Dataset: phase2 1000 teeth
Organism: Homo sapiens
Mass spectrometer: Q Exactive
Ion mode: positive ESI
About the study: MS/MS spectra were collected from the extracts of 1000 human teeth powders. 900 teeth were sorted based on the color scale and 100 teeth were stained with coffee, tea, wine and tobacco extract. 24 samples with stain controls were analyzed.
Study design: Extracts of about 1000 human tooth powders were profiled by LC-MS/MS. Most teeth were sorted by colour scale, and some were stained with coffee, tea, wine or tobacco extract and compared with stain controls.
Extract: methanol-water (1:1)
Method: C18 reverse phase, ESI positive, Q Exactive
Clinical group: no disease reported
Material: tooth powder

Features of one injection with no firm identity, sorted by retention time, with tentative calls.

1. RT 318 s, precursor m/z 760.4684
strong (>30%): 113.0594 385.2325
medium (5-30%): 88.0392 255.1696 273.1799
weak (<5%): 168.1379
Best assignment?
Fragments with one fitting formula: 113.0594 C6H9O2+, 88.0392 C3H6NO2+. Formula: undetermined. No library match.

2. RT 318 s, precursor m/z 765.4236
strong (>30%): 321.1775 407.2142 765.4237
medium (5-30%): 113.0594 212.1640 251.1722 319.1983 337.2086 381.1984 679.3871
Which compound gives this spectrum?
Fragments with one fitting formula: 113.0594 C6H9O2+. Formula: undetermined. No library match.

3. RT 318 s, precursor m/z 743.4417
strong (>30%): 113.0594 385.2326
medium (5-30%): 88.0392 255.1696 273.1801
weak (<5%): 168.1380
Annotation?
Fragments with one fitting formula: 113.0594 C6H9O2+, 88.0392 C3H6NO2+. Candidate ion formulas, none certain: C36H63N4O12+ (100% of fragment height). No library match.

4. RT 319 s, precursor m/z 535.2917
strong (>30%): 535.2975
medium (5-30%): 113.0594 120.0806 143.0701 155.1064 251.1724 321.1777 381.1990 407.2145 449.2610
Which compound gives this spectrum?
Fragments with one fitting formula: 155.1064 C9H15O2+, 143.0701 C7H11O3+, 120.0806 C8H10N+, 113.0594 C6H9O2+. Formula: undetermined. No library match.

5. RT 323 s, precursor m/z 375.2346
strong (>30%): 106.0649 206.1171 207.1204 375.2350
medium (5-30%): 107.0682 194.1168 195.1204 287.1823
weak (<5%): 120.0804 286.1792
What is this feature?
Tentative composition C22H32NO4+. What was isolated is the M+1 isotope of that ion.

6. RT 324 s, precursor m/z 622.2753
strong (>30%): 143.0699 [C7H11O3+]
medium (5-30%): 113.0594 [C6H9O2+] 135.0800 [C9H11O+] 173.0957 [C12H13O+] 209.0723 [C12H14ClO+] 277.1424 [C16H21O4+] 369.1456 [C19H26ClO5+]
weak (<5%): 87.0439 [C4H7O2+] 259.1320 587.2397 [C32H40ClO8+ (loss of H2O + NH3)]
What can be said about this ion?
Ion C32H45ClNO9+, likely [M+NH4]+ of C32H41ClO9; structure open. Likely class: Benzene and substituted derivatives.
Chance of each structure for C32H41ClO9 [M+NH4]+: C=C(C)C(=O)OCC(O)COc1ccc(C(C)(C)c2ccc(OCC(CCl)OCC(O)COC(=O)C(=C)C)cc2)cc1 (in silico) 0.12; other 0.88

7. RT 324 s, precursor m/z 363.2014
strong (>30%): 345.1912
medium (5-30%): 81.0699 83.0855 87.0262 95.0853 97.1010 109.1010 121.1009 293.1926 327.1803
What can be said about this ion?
Losses from the precursor: H2O to 345.1912, 2 H2O to 327.1803. Fragments with one fitting formula: 121.1009 C9H13+, 109.1010 C8H13+, 97.1010 C7H13+, 95.0853 C7H11+, 83.0855 C6H11+, 81.0699 C6H9+. Candidate ion formulas, none certain: C18H27N4O4+ (72% of fragment height); C17H31O8+ (72% of fragment height). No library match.

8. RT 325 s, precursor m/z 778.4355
strong (>30%): 113.0594 [C6H9O2+]
medium (5-30%): 89.0596 [C4H9O2+] 133.0856 [C6H13O3+] 161.0958 [C11H13O+] 291.1581 [C17H23O4+] 335.1844 [C19H27O5+]
weak (<5%): 135.0801 157.0856 165.0310 167.0279
Annotation?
Ion C41H64NO13+, likely [M+NH4]+ of C41H60O13; structure open. Likely class: Benzene and substituted derivatives.
Chance of each structure for C41H60O13 [M+NH4]+: C=C(C)C(=O)OCCOCCOCCOCCOCCOc1ccc(C(C)(C)c2ccc(OCCOCCOCCOCCOC(=O)C(=C)C)cc2)cc1 0.30; C=C(C)C(=O)OCCOCCOCCOCCOCCOCCOc1ccc(C(C)(C)c2ccc(OCCOCCOCCOC(=O)C(=C)C)cc2)cc1 (in silico) 0.03; other 0.67

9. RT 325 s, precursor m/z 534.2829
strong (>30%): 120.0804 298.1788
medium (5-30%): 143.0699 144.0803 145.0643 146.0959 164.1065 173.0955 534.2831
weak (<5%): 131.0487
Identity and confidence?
Candidate ion formulas, none certain: C32H40NO6+ (100% of fragment height). Assuming C32H40NO6+: assigned ions: 298.1788 C19H24NO2+, 173.0955 C12H13O+, 164.1065 C10H14NO+, 146.0959 C10H12N+, 145.0643 C10H9O+, 144.0803 C10H10N+, 143.0699 C7H11O3+, 120.0804 C8H10N+. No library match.

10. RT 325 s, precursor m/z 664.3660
strong (>30%): 87.0439 [C4H7O2+] 113.0594 [C6H9O2+]
medium (5-30%): 135.0800 [C9H11O+] 161.0957 [C11H13O+] 205.1218 [C13H17O2+] 291.1579 [C17H23O4+] 335.1841 [C19H27O5+]
weak (<5%): 155.1062 309.1683 [C17H25O5+] 353.1950 [C19H29O6+]
Best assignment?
Ion C35H54NO11+, likely [M+NH4]+ of C35H50O11; structure open. Likely class: Benzene and substituted derivatives.

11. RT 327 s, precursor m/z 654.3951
strong (>30%): 113.0594 [C6H9O2+]
medium (5-30%): 249.1478 [C15H21O3+] 255.1695 [C13H23N2O3+] 279.1580 [C16H23O4+] 385.2325 [C19H33N2O6+]
weak (<5%): 88.0392 177.1269 [C12H17O+] 205.1219
Which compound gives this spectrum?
Tentative composition C33H56N3O10+. Likely class: Carboxylic acids and derivatives.

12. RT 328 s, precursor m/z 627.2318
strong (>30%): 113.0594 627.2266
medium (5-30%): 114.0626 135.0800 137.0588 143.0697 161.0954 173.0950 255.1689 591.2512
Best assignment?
Fragments with one fitting formula: 143.0697 C7H11O3+, 135.0800 C9H11O+, 113.0594 C6H9O2+. Formula: undetermined. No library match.

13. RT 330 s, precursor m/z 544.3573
strong (>30%): 113.0593 [C6H9O2+] 169.1218 [C10H17O2+] 385.2323 [C19H33N2O6+ (loss of C8H17NO2)]
medium (5-30%): 83.0854 [C6H11+] 87.0439 [C4H7O2+] 88.0391 [C3H6NO2+] 107.0852 [C8H11+] 255.1694 [C13H23N2O3+]
weak (<5%): 125.0957
Annotation?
Tentative composition C27H50N3O8+.

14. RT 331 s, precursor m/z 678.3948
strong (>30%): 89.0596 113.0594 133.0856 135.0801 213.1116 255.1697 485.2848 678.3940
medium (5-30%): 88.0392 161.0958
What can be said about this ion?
Fragments with one fitting formula: 135.0801 C9H11O+, 133.0856 C6H13O3+, 113.0594 C6H9O2+, 89.0596 C4H9O2+, 88.0392 C3H6NO2+. Formula: undetermined. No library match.

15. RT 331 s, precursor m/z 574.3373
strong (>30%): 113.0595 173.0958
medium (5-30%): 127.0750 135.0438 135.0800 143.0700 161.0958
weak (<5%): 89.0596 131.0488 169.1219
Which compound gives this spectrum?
Fragments with one fitting formula: 143.0700 C7H11O3+, 135.0800 C9H11O+, 127.0750 C7H11O2+, 113.0595 C6H9O2+. Candidate ion formulas, none certain: C32H48NO8+ (87% of fragment height); C29H52NO8S+ (87% of fragment height). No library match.

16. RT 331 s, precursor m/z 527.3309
strong (>30%): 113.0594 [C6H9O2+] 169.1219 [C10H17O2+] 385.2325 [C19H33N2O6+ (loss of C8H14O2)]
medium (5-30%): 83.0855 [C6H11+] 87.0439 [C4H7O2+] 88.0391 [C3H6NO2+] 107.0852 [C8H11+] 255.1695 [C13H23N2O3+]
weak (<5%): 109.1009 125.0958
Which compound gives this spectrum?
Tentative composition C27H47N2O8+.

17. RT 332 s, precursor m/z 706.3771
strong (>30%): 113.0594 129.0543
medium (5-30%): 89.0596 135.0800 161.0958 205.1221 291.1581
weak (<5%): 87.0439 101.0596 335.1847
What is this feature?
Candidate ion formulas, none certain: C37H56NO12+ (100% of fragment height). If right, neutral C37H52O12, [M+NH4]+. Assuming C37H56NO12+: fragment formulas: 335.1847 C19H27O5+, 291.1581 C17H23O4+, 205.1221 C13H17O2+, 161.0958 C11H13O+, 135.0800 C9H11O+, 129.0543 C6H9O3+, 113.0594 C6H9O2+, 89.0596 C4H9O2+. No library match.

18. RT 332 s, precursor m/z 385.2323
strong (>30%): 88.0392 [C3H6NO2+] 113.0594 [C6H9O2+] 209.1069 [C14H13N2+ (loss of C5H20O6)] 255.1696 [C13H23N2O3+ (loss of C6H10O3)] 385.2343 [precursor]
medium (5-30%): 180.0804 [C13H10N+] 197.1069 [C13H13N2+ (loss of C6H20O6)] 251.1173 297.1587 [C18H21N2O2+ (loss of CH12O4)]
weak (<5%): 285.1589 [C17H21N2O2+ (loss of C2H12O4)]
Best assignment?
Tentatively C=C(C)C(=O)OCCOC(=O)NC1CC(C)(C)CC(C)(CNC(=O)OC)C1 or a related isomer (C19H32N2O6, [M+H]+). Likely class: Carboxylic acids and derivatives.
Chance of each structure for C19H32N2O6 [M+H]+: C=C(C)C(=O)OCCOC(=O)NC1CC(C)(C)CC(C)(CNC(=O)OC)C1 0.41; C=C(C)C(=O)OCCOC(=O)NCC1(C)CC(NC(=O)OC)CC(C)(C)C1 (in silico) 0.08; other 0.51

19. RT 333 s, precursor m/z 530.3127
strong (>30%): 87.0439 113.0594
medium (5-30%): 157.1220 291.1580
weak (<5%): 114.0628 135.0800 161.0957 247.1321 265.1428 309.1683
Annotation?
Candidate ion formulas, none certain: C27H48NO7S+ (93% of fragment height). If right, neutral C27H47NO7S, [M+H]+. Assuming C27H48NO7S+: assigned ions: 291.1580 C17H23O4+, 265.1428 C15H21O4+, 247.1321 C15H19O3+, 157.1220 C9H17O2+, 113.0594 C6H9O2+, 87.0439 C4H7O2+. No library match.

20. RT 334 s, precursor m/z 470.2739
strong (>30%): 113.0594 [C6H9O2+]
medium (5-30%): 123.1165 [C9H15+] 130.1588 [C8H20N+] 147.0801 [C10H11O+] 151.1114 [C10H15O+] 156.1381 [C9H18NO+] 235.1324 [C14H19O3+] 340.2952 453.2473 [C24H37O8+ (loss of NH3)]
weak (<5%): 195.0564
Identity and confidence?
Tentative composition C24H40NO8+.

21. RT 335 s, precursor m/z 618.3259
strong (>30%): 113.0594 [C6H9O2+] 129.0543 [C6H9O3+] 291.1581 [C17H23O4+]
medium (5-30%): 135.0800 [C9H11O+] 161.0958 [C11H13O+] 267.1583 [C15H23O4+] 351.1796 [C19H27O6+]
weak (<5%): 89.0596 205.1219 [C13H17O2+] 307.1530
Which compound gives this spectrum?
Tentatively C=C(C)C(=O)OCCOCC(O)COc1ccc(C(C)(C)c2ccc(OCC(O)COCCOC(=O)C(=C)C)cc2)cc1 or a related isomer (C33H44O10, [M+NH4]+). Likely class: Benzene and substituted derivatives.

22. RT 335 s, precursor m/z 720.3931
strong (>30%): 99.0438 [C5H7O2+] 113.0594 [C6H9O2+]
medium (5-30%): 135.0801 [C9H11O+] 161.0959 [C11H13O+] 205.1221 [C13H17O2+] 244.1329 [C15H18NO2+] 246.1485 [C15H20NO2+] 291.1581 [C17H23O4+] 335.1844 [C19H27O5+]
weak (<5%): 158.0961
Which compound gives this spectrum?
Tentative composition C38H58NO12+.

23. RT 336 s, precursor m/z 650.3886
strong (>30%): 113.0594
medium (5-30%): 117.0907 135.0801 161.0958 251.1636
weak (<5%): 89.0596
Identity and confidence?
Candidate ion formulas, none certain: C35H56NO10+ (100% of fragment height). If right, neutral C35H52O10, [M+NH4]+. Assuming C35H56NO10+: fragments: 251.1636 C15H23O3+, 161.0958 C11H13O+, 135.0801 C9H11O+, 117.0907 C6H13O2+, 113.0594 C6H9O2+. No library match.

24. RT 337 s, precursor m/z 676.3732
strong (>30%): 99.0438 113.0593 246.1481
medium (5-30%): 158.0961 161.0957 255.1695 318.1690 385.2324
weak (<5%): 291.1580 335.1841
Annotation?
Fragments with one fitting formula: 158.0961 C11H12N+, 113.0593 C6H9O2+, 99.0438 C5H7O2+. Formula: undetermined. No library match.

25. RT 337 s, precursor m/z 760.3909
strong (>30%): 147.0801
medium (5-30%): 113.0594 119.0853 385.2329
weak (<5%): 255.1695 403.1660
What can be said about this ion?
Fragments with one fitting formula: 119.0853 C9H11+, 113.0594 C6H9O2+. Formula: undetermined. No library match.

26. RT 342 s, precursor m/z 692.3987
strong (>30%): 113.0594 [C6H9O2+]
medium (5-30%): 135.0801 [C9H11O+] 161.0958 [C11H13O+] 205.1219 [C13H17O2+]
weak (<5%): 87.0440 89.0596 187.1113 223.1326 249.1479 291.1580
Identity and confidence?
Tentative composition C37H58NO11+. This ion alone may not settle the call.

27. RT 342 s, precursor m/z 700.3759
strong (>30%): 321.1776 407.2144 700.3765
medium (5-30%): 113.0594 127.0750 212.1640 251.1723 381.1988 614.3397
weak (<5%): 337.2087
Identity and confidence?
Fragments with one fitting formula: 127.0750 C7H11O2+, 113.0594 C6H9O2+. Formula: undetermined. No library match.

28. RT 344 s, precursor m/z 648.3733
strong (>30%): 113.0593 [C6H9O2+]
medium (5-30%): 135.0800 [C9H11O+] 161.0957 [C11H13O+] 205.1218 [C13H17O2+]
weak (<5%): 87.0439 187.1112 223.1323 231.1374 291.1579 335.1841
What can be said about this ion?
Ion C35H54NO10+, likely [M+NH4]+ of C35H50O10; structure open.

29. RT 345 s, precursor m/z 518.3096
strong (>30%): 113.0594 [C6H9O2+] 117.0907 [C6H13O2+] 251.1636 [C15H23O3+] 291.1581 [C17H23O4+]
medium (5-30%): 89.0596 135.0801 [C9H11O+] 161.0958 [C11H13O+]
weak (<5%): 107.0489 163.1116 205.1220
What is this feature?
Tentative composition C29H44NO7+.

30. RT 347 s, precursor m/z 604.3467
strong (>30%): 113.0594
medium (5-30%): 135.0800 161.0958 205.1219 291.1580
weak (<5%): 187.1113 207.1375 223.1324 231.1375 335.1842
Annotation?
Candidate ion formulas, none certain: C33H50NO9+ (100% of fragment height). If right, neutral C33H46O9, [M+NH4]+. Assuming C33H50NO9+: main product ions: 291.1580 C17H23O4+, 205.1219 C13H17O2+, 161.0958 C11H13O+, 135.0800 C9H11O+, 113.0594 C6H9O2+. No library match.
